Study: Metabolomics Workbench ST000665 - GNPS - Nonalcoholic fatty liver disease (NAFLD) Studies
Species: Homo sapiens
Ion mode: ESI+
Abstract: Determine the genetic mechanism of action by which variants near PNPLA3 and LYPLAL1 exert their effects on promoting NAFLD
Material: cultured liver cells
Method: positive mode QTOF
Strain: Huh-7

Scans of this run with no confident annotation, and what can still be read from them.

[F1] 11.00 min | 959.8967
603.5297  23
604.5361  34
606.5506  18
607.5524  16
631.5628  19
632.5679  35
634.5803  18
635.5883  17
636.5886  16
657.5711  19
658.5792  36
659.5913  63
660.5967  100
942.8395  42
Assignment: Best ion formula, uncertain: C62H119O6+.

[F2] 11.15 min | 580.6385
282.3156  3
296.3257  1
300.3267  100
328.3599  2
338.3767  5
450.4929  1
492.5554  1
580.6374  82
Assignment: Best ion formula, uncertain: C39H82NO+. Estimated probability 0.84.
Annotated peaks: 300.3267 C19H42NO+; 338.3767 C23H48N+; 580.6374 C39H82NO+ (precursor)

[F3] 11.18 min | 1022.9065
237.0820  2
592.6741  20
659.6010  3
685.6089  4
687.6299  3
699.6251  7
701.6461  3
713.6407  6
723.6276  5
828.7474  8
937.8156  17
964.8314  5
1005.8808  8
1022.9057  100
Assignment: Best ion formula, uncertain: C66H120NO6+. Estimated probability 0.73.
Annotated peaks: 592.6741 C41H86N+; 659.6010 C43H79O4+; 687.6299 C45H83O4+; 701.6461 C46H85O4+; 723.6276 C48H83O4+; 828.7474 C53H98NO5+ (C13H22O lost); 937.8156 C60H107NO6+•; 964.8314 C62H110NO6+ (C4H10 lost); 1005.8808 C66H117O6+ (NH3 lost); 1022.9057 C66H120NO6+ (precursor)

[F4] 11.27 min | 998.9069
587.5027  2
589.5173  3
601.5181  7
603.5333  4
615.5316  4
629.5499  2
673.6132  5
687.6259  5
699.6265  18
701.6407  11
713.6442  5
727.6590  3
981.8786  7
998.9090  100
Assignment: Best ion formula, uncertain: C64H120NO6+. Estimated probability 0.87.
Annotated peaks: 587.5027 C38H67O4+; 589.5173 C38H69O4+; 601.5181 C39H69O4+; 603.5333 C39H71O4+; 629.5499 C41H73O4+; 673.6132 C44H81O4+; 687.6259 C45H83O4+; 699.6265 C46H83O4+; 713.6442 C47H85O4+; 727.6590 C48H87O4+; 998.9090 C64H120NO6+ (precursor)

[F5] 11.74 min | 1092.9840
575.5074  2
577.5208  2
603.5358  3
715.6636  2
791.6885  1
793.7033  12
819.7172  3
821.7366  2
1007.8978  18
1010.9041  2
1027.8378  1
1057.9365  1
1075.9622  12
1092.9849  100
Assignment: C71H130NO6+; most likely C71H126O6 as [M+NH4]+. No structure assigned. Likely class: Glycerolipids. A better scan would help confirm this. Estimated probability 0.83.
Annotated peaks: 603.5358 C39H71O4+; 715.6636 C47H87O4+; 791.6885 C53H91O4+; 793.7033 C53H93O4+; 819.7172 C54H93NO4+•; 821.7366 C55H97O4+; 1007.8978 C66H119O6+ (C5H11N lost); 1075.9622 C71H127O6+ (NH3 lost); 1092.9849 C71H130NO6+ (precursor)

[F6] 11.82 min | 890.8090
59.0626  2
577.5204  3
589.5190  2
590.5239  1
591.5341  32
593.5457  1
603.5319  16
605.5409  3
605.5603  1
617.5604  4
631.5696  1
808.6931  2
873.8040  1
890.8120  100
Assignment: Best ion formula, uncertain: C56H106NO6+.

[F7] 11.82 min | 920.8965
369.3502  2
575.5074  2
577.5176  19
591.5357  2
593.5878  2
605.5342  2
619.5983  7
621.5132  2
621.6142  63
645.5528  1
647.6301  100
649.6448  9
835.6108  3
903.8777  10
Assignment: No formula scored well. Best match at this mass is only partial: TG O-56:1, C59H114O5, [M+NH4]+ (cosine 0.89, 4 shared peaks).

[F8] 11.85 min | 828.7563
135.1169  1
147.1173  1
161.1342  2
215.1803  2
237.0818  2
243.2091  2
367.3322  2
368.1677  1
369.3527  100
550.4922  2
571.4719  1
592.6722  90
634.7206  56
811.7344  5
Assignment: Best ion formula, uncertain: C57H98NO2+. A better scan would help confirm this.

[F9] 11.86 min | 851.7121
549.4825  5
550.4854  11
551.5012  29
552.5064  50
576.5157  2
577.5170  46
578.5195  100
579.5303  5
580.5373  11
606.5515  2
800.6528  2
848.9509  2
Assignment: Best ion formula, uncertain: C53H96NaO6+. Another ion of the same compound would help confirm this.

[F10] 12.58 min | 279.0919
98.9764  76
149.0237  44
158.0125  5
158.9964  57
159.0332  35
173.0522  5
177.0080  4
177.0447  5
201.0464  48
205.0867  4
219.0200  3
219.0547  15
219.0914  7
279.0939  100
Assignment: Reads as metal adduct ion. Estimated probability 0.56.

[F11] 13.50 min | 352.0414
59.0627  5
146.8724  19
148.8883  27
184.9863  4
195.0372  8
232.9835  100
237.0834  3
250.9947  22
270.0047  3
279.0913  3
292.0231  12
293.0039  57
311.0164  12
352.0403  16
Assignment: No formula scored well. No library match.

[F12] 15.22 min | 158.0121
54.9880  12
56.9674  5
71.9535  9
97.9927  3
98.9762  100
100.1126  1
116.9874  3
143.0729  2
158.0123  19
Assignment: Reads as inorganic or metal-containing ion. Estimated probability 0.80.

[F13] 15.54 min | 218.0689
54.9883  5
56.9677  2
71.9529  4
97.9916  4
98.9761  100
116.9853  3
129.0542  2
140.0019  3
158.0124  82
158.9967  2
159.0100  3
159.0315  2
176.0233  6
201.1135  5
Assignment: Probably not a sample metabolite as such: calcium adduct ion, CaC7H16NO4+. Estimated probability 0.62.

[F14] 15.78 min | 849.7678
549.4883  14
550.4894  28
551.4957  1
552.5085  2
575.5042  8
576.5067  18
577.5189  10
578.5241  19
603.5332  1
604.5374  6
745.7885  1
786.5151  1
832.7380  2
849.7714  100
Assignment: Best ion formula, uncertain: C53H102NO6+. The selected precursor is its M+1 isotope peak.

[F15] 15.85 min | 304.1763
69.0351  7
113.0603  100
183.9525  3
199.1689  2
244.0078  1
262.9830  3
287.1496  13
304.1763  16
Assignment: Tentatively C=C(C)C(=O)OCCOCCOCCOC(=O)C(=C)C or a related isomer (C14H22O6, [M+NH4]+). Estimated probability 0.52.
Annotated peaks: 113.0603 C6H9O2+ (C8H17NO4 lost); 287.1496 C14H23O6+ (NH3 lost); 304.1763 C14H26NO6+ (precursor)
Chance of each structure for C14H22O6 [M+NH4]+: 0.47 C=C(C)C(=O)OCCOCCOCCOC(=O)C(=C)C; 0.53 not listed
